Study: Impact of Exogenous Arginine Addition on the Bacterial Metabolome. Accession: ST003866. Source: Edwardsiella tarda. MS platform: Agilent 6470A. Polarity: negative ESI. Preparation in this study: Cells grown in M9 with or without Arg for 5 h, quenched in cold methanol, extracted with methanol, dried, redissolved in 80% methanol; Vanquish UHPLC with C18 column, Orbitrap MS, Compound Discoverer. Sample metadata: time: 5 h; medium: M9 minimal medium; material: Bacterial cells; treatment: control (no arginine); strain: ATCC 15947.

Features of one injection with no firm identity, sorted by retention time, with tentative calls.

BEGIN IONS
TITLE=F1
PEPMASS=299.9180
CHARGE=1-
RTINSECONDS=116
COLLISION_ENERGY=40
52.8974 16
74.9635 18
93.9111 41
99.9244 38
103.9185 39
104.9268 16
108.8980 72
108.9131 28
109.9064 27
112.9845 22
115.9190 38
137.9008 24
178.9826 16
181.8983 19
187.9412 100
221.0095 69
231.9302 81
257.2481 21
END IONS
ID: Likely inorganic or metal-containing ion.

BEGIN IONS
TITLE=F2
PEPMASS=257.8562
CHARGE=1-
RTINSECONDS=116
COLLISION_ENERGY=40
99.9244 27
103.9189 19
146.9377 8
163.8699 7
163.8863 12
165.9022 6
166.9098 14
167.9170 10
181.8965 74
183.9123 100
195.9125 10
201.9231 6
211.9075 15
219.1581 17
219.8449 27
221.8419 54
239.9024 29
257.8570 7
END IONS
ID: Likely inorganic or metal-containing ion. The spectrum may be mixed.

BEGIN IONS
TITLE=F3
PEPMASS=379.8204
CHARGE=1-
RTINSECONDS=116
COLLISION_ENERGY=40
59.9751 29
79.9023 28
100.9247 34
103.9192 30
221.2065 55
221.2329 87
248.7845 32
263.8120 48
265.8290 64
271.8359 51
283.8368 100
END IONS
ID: Likely inorganic or metal-containing ion. The spectrum may be mixed.

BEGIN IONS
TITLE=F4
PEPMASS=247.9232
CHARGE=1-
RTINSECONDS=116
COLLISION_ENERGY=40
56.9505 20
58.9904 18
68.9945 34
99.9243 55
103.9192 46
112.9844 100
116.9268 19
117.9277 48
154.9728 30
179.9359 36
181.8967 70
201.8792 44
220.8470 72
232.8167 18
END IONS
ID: Likely inorganic or metal-containing ion. The spectrum may be mixed.

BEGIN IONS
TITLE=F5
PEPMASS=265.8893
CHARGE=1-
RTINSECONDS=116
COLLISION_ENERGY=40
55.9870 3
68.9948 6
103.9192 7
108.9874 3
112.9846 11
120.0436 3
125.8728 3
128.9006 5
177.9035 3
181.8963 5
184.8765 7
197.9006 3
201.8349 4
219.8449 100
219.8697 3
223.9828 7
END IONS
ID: Likely inorganic or metal-containing ion. The spectrum may be mixed.

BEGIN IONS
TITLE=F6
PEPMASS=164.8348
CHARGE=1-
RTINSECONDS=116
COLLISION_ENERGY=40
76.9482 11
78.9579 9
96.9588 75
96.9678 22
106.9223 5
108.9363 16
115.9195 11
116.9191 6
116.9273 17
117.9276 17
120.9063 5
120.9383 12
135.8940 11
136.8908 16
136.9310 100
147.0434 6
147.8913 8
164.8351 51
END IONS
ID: Likely inorganic or metal-containing ion. The spectrum may be mixed.

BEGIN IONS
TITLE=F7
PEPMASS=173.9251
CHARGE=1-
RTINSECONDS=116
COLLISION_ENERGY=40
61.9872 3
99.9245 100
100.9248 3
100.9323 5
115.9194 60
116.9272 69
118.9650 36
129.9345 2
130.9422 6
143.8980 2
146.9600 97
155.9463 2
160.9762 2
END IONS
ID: Likely inorganic or metal-containing ion.

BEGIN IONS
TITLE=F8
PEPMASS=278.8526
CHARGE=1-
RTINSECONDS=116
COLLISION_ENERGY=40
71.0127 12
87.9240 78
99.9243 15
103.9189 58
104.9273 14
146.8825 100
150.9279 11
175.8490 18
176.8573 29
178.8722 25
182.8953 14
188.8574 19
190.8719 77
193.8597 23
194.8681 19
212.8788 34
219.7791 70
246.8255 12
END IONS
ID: Likely inorganic or metal-containing ion.

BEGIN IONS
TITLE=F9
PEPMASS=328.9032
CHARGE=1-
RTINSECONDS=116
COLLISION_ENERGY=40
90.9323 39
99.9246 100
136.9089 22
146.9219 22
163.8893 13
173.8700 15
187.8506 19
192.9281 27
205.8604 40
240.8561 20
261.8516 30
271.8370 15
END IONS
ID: Likely inorganic or metal-containing ion.

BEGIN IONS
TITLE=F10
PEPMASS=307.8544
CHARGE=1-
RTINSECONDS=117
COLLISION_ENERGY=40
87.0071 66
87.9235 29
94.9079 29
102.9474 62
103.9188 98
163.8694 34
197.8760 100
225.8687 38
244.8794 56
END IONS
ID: Likely inorganic or metal-containing ion.

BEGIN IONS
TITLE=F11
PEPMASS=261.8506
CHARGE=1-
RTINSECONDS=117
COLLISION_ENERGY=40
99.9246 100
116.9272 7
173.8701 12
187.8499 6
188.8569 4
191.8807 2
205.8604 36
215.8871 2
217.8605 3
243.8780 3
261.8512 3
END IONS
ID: Likely inorganic or metal-containing ion.

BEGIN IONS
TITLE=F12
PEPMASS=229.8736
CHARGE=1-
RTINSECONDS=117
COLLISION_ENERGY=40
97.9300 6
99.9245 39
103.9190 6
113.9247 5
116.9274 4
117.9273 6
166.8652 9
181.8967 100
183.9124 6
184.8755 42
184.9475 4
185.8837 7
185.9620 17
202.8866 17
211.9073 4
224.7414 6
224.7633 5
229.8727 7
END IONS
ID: Likely inorganic or metal-containing ion. The spectrum may be mixed.

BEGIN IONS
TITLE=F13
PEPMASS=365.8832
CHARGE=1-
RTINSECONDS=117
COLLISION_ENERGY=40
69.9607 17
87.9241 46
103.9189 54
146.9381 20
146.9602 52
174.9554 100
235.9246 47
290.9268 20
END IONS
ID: Likely inorganic or metal-containing ion.

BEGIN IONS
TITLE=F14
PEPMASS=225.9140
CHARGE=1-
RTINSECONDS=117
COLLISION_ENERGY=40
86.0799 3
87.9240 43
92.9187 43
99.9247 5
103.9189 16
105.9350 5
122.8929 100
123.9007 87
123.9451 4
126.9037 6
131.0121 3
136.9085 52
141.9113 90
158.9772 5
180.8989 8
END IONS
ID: Likely inorganic or metal-containing ion. The spectrum may be mixed.

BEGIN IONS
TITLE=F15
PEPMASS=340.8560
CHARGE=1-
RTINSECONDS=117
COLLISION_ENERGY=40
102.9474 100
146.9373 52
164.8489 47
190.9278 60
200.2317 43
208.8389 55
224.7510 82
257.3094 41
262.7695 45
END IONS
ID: Likely inorganic or metal-containing ion. The spectrum may be mixed.
